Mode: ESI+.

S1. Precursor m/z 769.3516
major, over 20%: 769.3533 [C39H50N6NaO9+ (precursor)]
minor, up to 20%: 183.1446 211.1446 215.1366 226.1215 [C15H16NO+] 227.1043 229.1558 230.1124 233.1282 234.1331 344.1829 376.1900 376.2217 398.1719 473.2757 474.2780 509.2366 511.2574 626.2899 627.3118 672.3024 673.3071
Assignment: Likely formula C39H50N6O9 ([M+Na]+, ion C39H50N6NaO9+). Likely class: Polypeptides. This ion alone may not settle the call. Elutes at 5.3 min.

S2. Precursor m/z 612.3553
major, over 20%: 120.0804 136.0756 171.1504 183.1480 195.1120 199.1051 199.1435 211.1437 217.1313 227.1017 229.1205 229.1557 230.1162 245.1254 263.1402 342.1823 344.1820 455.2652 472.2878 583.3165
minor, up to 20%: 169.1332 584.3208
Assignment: Fragments with one fitting formula: 120.0804 C8H10N+. Often a marker: 120.0804 (phenylalanine immonium); isomers are possible. Elutes at 5.3 min.

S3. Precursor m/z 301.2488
major, over 20%: 84.0801 [C5H10N+] 129.1035 130.0869 [C6H12NO2+]
minor, up to 20%: 84.0365 85.0788 85.1013 [C6H13+] 94.0639 [C6H8N+] 95.0843 [C7H11+] 102.0923 112.0758 [C6H10NO+] 113.0611 129.0614 131.0930 147.1121 [C6H15N2O2+] 205.0620 210.0757 230.1332 292.1087 301.2481 [C16H33N2O3+ (precursor)]
Assignment: Tentatively Lys-C10:0, CCCCCCCCCC(=O)NC(CCCCN)C(=O)O (C16H32N2O3, [M+H]+). Likely class: Carboxylic acids and derivatives. Elutes at 5.3 min.
Candidates for C16H32N2O3 [M+H]+, with the chance of each: Lys-C10:0, CCCCCCCCCC(=O)NC(CCCCN)C(=O)O (0.63); not listed (0.37)

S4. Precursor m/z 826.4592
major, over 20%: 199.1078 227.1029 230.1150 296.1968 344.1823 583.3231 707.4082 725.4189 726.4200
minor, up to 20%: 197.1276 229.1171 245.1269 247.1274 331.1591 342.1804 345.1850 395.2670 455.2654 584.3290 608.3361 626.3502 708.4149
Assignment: No annotation. Elutes at 5.3 min.

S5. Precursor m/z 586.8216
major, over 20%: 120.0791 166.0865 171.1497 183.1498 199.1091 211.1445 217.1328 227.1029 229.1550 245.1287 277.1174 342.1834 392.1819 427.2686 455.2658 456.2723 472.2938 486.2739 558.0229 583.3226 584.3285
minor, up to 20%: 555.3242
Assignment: Fragments with one fitting formula: 171.1497 C9H19N2O+. Elutes at 5.3 min.

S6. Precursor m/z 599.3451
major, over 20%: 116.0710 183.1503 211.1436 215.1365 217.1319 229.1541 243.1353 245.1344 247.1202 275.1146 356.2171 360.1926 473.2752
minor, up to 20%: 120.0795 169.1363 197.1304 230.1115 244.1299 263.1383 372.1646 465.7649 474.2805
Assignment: Fragments with one fitting formula: 116.0710 C5H10NO2+. Elutes at 5.4 min.

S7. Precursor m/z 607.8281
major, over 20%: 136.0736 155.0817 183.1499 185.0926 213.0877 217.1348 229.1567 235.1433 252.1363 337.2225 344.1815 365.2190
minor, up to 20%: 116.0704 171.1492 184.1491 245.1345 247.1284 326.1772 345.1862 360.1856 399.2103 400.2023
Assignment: Fragments with one fitting formula: 116.0704 C5H10NO2+. Elutes at 5.5 min.

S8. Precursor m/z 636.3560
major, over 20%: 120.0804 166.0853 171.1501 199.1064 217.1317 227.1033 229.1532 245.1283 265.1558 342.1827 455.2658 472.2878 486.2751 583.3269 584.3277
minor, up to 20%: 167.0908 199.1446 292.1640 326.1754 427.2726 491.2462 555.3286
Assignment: Fragments with one fitting formula: 120.0804 C8H10N+. Often a marker: 120.0804 (phenylalanine immonium); isomers are possible. Elutes at 5.5 min.

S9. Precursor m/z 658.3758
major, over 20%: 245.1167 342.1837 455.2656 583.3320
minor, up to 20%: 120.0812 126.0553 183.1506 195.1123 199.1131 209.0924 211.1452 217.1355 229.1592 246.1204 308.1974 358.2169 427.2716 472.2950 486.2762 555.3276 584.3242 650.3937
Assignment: Fragments with one fitting formula: 126.0553 C6H8NO2+, 120.0812 C8H10N+. Often a marker: 120.0812 (phenylalanine immonium); isomers are possible. Elutes at 5.6 min.

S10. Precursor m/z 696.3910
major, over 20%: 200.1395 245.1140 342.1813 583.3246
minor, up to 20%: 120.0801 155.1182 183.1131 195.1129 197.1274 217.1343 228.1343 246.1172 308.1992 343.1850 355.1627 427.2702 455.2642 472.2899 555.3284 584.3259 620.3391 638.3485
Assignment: Fragments with one fitting formula: 155.1182 C8H15N2O+, 120.0801 C8H10N+. Elutes at 5.6 min.

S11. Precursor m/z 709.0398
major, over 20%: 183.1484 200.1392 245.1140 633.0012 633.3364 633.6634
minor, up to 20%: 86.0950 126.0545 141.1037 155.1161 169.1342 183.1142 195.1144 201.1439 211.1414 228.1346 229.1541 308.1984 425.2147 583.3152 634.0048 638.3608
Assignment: Fragments with one fitting formula: 169.1342 C9H17N2O+, 86.0950 C5H12N+. Elutes at 5.6 min.

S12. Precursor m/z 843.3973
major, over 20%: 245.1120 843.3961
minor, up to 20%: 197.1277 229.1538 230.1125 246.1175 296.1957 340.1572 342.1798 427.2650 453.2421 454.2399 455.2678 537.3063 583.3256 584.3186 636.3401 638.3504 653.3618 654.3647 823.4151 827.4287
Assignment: Ion formula probably C41H56N8NaO10+. This ion alone may not settle the call. Elutes at 5.7 min.

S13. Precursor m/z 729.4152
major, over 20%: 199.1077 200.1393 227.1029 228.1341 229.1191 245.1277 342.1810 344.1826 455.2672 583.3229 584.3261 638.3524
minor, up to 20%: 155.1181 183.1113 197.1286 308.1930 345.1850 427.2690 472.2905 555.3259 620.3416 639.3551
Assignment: Neutral losses: C3H9NO2 to 638.3524. Fragments with one fitting formula: 155.1181 C8H15N2O+. Elutes at 5.8 min.

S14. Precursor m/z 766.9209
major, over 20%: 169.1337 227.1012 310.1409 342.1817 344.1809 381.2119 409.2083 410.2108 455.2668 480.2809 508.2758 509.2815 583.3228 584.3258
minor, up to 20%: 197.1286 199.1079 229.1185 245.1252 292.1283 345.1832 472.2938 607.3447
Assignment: Fragments with one fitting formula: 169.1337 C9H17N2O+. Elutes at 5.8 min.

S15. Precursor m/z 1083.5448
major, over 20%: 1083.5431 [C55H75N10O13+ (precursor)]
minor, up to 20%: 183.1488 [C10H19N2O+] 229.1546 [C11H21N2O3+] 245.1220 337.2250 [C22H29N2O+] 344.1812 365.2164 447.2233 475.2176 577.2922 583.3248 609.3416 610.3422 676.3637 719.3414 720.3437 772.4014 839.4299 840.4325 926.4994 1055.5416 1056.5518
Assignment: Ion formula probably C55H75N10O13+. Elutes at 5.9 min.

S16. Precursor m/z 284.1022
major, over 20%: 167.0594 [C11H7N2+] 185.0707 [C11H9N2O+]
minor, up to 20%: 140.0484 [C10H6N+] 168.0610 186.0731 195.0518 196.0604 213.0636 [C12H9N2O2+] 214.0696 238.0951 [C14H12N3O+]
Assignment: Tentatively 2-(9H-pyrido[3,4-b]indole-3-carbonylamino)propanoic acid, CC(NC(=O)c1cc2c(cn1)[nH]c1ccccc12)C(=O)O (C15H13N3O3, [M+H]+). Likely class: Indoles and derivatives. Elutes at 5.9 min.
Candidates for C15H13N3O3 [M+H]+, with the chance of each: 2-(9H-pyrido[3,4-b]indole-3-carbonylamino)propanoic acid, CC(NC(=O)c1cc2c(cn1)[nH]c1ccccc12)C(=O)O (0.51); CC(NC(=O)c1nccc2c1[nH]c1ccccc12)C(=O)O (in silico) (0.08); not listed (0.41)

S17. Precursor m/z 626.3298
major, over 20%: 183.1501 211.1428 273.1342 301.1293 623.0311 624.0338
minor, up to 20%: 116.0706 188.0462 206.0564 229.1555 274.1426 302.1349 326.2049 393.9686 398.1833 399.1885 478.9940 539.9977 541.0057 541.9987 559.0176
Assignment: Likely formula C31H43N7O7 ([M+H]+, ion C31H44N7O7+). Elutes at 6.0 min.

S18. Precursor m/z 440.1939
major, over 20%: 213.0673 [C17H9+] 280.1428 [C17H18N3O+] 281.1461
minor, up to 20%: 86.0918 167.0601 [C11H7N2+] 167.1086 185.0713 [C11H9N2O+] 186.0890 194.0609 195.0589 214.0767 223.1243 224.0753 [C8H10N5O3+] 230.1584 231.1172 [C18H15+] 236.0822 266.1291 282.1526 294.1666 298.1378 [C13H20N3O5+] 304.1158 308.1362
Assignment: Likely formula C22H25N5O5 ([M+H]+, ion C22H26N5O5+). Elutes at 6.0 min.
Candidates for C22H25N5O5 [M+H]+, with the chance of each: CC(C)CC(NC(=O)c1cc2c(cn1)[nH]c1ccccc12)C(=O)NC(CC(N)=O)C(=O)O (in silico) (0.18); not listed (0.82)

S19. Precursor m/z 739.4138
major, over 20%: 229.1561 273.1338 301.1310 [C20H17N2O+]
minor, up to 20%: 132.1028 183.1477 [C10H19N2O+] 188.0490 211.1464 [C16H19+] 211.1756 212.1451 230.1605 263.1429 273.0973 302.1406 327.1673 398.1883 399.1817 439.2958 440.2994 473.2824 483.2761 508.1046 692.3817
Assignment: Likely formula C37H54N8O8 ([M+H]+, ion C37H55N8O8+). Elutes at 6.1 min.

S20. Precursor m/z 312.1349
major, over 20%: 167.0606 [C11H7N2+] 185.0709 [C11H9N2O+] 266.1295 [C16H16N3O+]
minor, up to 20%: 140.0492 [C10H6N+] 168.0645 181.0764 [C12H9N2+] 186.0730 195.0556 [C12H7N2O+] 213.0644 [C12H9N2O2+] 214.0739 248.1174 [C16H14N3+] 249.1202 267.1289
Assignment: Tentatively CC(C)C(NC(=O)c1cc2c(cn1)[nH]c1ccccc12)C(=O)O (C17H17N3O3, [M+H]+). Elutes at 6.1 min.
Candidates for C17H17N3O3 [M+H]+, with the chance of each: CC(C)C(NC(=O)c1cc2c(cn1)[nH]c1ccccc12)C(=O)O (0.58); CC(C)C(NC(=O)c1nccc2c1[nH]c1ccccc12)C(=O)O (in silico) (0.05); not listed (0.37)

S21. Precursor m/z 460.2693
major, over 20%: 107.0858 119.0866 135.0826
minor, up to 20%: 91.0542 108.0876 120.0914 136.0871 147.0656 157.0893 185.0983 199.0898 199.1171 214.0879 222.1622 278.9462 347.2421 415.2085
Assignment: Ion formula C26H38NO6+; adduct and structure open. A better scan would help confirm this. Elutes at 6.2 min.

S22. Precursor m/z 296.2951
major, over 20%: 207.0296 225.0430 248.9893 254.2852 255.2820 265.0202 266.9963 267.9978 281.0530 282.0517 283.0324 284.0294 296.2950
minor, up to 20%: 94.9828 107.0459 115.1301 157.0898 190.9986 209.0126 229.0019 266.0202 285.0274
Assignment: Neutral losses: C2H2O to 254.2852. Elutes at 6.2 min.

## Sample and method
Species: Staphylococcus aureus
Acquired on: impact
This injection: time: 3.0 h; strain: TCH1516; method: positive polarity, MS2; medium: CA-MHB
Project: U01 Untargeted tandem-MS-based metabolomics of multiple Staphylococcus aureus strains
